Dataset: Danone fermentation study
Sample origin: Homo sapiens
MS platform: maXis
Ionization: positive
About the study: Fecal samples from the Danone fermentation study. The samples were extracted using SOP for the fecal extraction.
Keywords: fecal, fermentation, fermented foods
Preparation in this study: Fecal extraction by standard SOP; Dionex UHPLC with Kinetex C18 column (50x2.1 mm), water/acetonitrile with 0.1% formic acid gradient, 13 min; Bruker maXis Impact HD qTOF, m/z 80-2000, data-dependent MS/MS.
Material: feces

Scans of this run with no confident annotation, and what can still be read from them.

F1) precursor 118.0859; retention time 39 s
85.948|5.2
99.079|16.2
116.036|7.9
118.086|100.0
Tentative composition C5H12NO2+.

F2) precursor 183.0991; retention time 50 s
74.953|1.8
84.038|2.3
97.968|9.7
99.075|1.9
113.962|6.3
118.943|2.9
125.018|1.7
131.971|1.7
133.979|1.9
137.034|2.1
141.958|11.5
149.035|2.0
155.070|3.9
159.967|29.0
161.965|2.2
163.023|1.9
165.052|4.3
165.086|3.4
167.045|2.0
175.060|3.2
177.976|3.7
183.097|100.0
Likely inorganic or metal-containing ion. (p = 0.80)

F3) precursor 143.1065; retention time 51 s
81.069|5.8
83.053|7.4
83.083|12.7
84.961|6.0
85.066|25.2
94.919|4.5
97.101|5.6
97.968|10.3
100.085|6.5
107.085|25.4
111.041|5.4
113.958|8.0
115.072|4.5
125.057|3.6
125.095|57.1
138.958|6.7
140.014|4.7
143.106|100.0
C8H15O2+; most likely C8H14O2 as [M+H]+. No structure assigned. This scan alone may not settle the call. (p = 0.74).
Annotated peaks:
- 81.069 C6H9+
- 97.101 C7H13+
- 107.085 C8H11+
- 125.095 C8H13O+
- 143.106 C8H15O2+ precursor

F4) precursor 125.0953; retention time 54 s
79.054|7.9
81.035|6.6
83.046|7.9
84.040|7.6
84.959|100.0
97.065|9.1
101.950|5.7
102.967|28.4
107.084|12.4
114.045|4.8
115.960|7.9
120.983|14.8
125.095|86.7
Tentative composition C8H13O+. This scan alone may not settle the call.

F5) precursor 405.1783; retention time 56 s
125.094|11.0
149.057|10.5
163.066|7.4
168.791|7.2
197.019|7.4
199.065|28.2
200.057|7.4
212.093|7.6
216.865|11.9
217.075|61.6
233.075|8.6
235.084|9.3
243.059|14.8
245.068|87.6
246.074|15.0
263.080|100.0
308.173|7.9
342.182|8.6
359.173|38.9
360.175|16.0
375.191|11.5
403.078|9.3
Tentative composition C24H25N2O4+. This scan alone may not settle the call. (p = 0.66).
Annotated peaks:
- 217.075 C15H9N2+
- 245.068 C13H11NO4+•
- 263.080 C16H11N2O2+

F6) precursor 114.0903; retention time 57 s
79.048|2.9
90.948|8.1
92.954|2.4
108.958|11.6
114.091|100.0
Likely inorganic or metal-containing ion. This scan alone may not settle the call. (p = 0.78)

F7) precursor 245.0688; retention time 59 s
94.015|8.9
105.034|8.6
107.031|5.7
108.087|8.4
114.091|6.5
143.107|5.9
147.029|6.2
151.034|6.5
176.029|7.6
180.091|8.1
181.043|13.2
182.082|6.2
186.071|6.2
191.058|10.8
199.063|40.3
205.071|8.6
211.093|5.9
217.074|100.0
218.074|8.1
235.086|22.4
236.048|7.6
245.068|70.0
Likely metal adduct ion. This scan alone may not settle the call. (p = 0.83)

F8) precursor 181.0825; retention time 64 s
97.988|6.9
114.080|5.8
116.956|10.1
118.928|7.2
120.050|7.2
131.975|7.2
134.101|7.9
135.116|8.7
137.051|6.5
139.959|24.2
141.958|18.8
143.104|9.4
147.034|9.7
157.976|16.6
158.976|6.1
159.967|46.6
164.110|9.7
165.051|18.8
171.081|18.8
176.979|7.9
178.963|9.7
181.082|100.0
Likely inorganic or metal-containing ion. This scan alone may not settle the call. (p = 0.64)

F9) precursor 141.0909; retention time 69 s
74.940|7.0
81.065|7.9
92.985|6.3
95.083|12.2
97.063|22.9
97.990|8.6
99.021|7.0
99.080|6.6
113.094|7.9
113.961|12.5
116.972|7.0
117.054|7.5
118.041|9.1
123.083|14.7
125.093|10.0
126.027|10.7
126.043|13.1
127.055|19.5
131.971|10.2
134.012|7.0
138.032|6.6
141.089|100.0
Tentative composition C8H13O2+.

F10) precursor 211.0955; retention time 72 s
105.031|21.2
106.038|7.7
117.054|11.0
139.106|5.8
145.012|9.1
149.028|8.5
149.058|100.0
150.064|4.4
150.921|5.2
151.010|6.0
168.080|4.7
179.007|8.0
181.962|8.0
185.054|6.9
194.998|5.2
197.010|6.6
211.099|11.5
Ion formula C11H15O4+; adduct and structure open. This scan alone may not settle the call. Some main peaks are unassigned, so the spectrum may be mixed.

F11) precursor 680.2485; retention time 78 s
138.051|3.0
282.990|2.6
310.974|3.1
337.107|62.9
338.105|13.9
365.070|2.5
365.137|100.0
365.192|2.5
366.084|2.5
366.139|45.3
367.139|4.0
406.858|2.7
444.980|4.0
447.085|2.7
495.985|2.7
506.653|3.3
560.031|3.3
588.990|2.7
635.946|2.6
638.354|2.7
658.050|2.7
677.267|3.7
Tentative composition C35H35N8O5S+. The selected precursor is its M+1 isotope peak. (p = 0.70)

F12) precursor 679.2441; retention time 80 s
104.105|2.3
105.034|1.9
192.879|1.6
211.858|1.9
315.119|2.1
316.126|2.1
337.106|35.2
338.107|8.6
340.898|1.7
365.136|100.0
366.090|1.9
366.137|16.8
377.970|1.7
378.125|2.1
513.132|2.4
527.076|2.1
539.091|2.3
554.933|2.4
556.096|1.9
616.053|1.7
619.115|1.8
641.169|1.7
C35H35N8O5S+; most likely C35H34N8O5S as [M+H]+. No structure assigned. This scan alone may not settle the call. (p = 0.76).
Chance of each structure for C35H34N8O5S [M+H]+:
- 22% [C-]#[N+]C(=Cc1cc2c(s1)-c1ccc(N(C)CCOC(=O)NCc3ccc(COc4nc(N)nc5nc[nH]c45)cc3)cc1C2(C)C)C(=O)OC
- 8% COC(=O)C(C#N)=Cc1cc2c(s1)-c1ccc(N(C)CCOC(=O)NCc3ccc(COc4nc(N)nc5nc[nH]c45)cc3)cc1C2(C)C
- 70% none of these

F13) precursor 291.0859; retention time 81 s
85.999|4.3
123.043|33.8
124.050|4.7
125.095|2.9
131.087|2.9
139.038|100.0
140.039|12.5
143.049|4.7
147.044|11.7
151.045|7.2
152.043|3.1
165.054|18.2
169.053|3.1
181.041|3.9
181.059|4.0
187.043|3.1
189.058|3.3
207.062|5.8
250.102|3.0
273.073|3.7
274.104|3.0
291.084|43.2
C15H15O6+; most likely C15H14O6 as [M+H]+. No structure assigned. This scan alone may not settle the call. (p = 0.84).
Annotated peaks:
- 123.043 C7H7O2+
- 139.038 C7H7O3+
- 143.049 C10H7O+
- 147.044 C9H7O2+
- 165.054 C9H9O3+
- 291.084 C15H15O6+ precursor
Chance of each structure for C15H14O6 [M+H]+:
- 32% epicatechin, Oc1cc(O)c2c(c1)OC(c1ccc(O)c(O)c1)C(O)C2
- 68% none of these

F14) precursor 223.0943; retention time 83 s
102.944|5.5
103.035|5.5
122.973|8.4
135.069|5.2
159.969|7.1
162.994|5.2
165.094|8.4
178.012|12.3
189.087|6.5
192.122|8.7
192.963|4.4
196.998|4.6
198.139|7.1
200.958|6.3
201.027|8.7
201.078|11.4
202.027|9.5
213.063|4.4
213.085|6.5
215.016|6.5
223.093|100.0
Tentative composition C10H16NaO4+. This scan alone may not settle the call.

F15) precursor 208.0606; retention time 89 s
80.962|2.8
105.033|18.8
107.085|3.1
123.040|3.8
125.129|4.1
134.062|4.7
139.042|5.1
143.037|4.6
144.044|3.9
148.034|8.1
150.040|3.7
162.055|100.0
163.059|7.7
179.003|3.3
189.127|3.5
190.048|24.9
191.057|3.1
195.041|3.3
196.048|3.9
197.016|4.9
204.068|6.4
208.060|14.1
C10H10NO4+; most likely C10H9NO4 as [M+H]+. No structure assigned. This scan alone may not settle the call. (p = 0.88).
Annotated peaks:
- 105.033 C7H5O+
- 162.055 C9H8NO2+
- 208.060 C10H10NO4+ precursor

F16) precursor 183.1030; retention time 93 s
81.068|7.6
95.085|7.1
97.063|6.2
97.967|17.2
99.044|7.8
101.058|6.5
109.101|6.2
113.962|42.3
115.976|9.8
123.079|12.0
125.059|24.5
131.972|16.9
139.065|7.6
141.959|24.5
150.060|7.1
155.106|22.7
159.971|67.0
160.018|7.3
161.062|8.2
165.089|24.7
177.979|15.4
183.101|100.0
Likely inorganic or metal-containing ion. This scan alone may not settle the call. (p = 0.78)

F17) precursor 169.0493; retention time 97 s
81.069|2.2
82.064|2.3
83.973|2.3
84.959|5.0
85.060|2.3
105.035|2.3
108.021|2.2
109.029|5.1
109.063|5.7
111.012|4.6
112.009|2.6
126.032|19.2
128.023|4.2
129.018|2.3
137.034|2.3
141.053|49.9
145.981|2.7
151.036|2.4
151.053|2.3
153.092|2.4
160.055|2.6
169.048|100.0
C8H9O4+; most likely C8H8O4 as [M+H]+. No structure assigned.

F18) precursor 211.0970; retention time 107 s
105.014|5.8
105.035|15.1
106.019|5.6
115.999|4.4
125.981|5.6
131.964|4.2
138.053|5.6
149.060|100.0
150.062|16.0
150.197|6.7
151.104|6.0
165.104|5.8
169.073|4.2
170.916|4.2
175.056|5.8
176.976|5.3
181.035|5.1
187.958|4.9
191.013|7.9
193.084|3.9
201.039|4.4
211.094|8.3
Tentatively 2-(2-Hydroxyethoxy)ethyl benzoate, O=C(OCCOCCO)c1ccccc1 (C11H14O4, [M+H]+). This scan alone may not settle the call. (p = 0.68).
Annotated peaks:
- 149.060 C9H9O2+
- 211.094 C11H15O4+ precursor
Chance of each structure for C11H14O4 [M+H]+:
- 68% 2-(2-Hydroxyethoxy)ethyl benzoate, O=C(OCCOCCO)c1ccccc1
- 32% none of these

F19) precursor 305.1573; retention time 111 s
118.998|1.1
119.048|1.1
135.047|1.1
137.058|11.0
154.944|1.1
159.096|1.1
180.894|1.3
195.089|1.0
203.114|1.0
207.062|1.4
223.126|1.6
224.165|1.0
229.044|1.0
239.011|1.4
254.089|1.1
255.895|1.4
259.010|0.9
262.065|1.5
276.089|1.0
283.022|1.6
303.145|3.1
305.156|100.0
Tentative composition C12H26NaO7+. This ion alone may not settle the call.

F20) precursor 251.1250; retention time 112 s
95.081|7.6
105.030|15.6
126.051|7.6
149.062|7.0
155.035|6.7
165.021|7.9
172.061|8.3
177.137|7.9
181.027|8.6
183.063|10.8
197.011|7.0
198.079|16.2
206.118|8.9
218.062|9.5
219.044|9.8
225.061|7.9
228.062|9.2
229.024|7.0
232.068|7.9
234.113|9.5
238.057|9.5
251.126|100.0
Tentative composition C12H20NaO4+.

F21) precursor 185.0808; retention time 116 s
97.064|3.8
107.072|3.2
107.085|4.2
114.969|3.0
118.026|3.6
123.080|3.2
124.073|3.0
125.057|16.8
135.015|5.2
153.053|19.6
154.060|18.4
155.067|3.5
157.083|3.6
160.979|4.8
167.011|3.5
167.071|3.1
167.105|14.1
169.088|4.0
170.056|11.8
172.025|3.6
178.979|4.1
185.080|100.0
C9H13O4+; most likely C9H12O4 as [M+H]+. No structure assigned.

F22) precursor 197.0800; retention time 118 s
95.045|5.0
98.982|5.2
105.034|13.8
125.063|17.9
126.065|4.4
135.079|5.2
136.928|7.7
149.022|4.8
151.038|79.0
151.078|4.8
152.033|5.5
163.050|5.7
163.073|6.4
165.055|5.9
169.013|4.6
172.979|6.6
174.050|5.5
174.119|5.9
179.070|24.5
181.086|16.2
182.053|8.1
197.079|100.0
C10H13O4+; most likely C10H12O4 as [M+H]+. No structure assigned. (p = 0.73).
Annotated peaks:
- 105.034 C7H5O+
- 135.079 C9H11O+
- 151.038 C8H7O3+
- 165.055 C9H9O3+
- 179.070 C10H11O3+
- 197.079 C10H13O4+ precursor
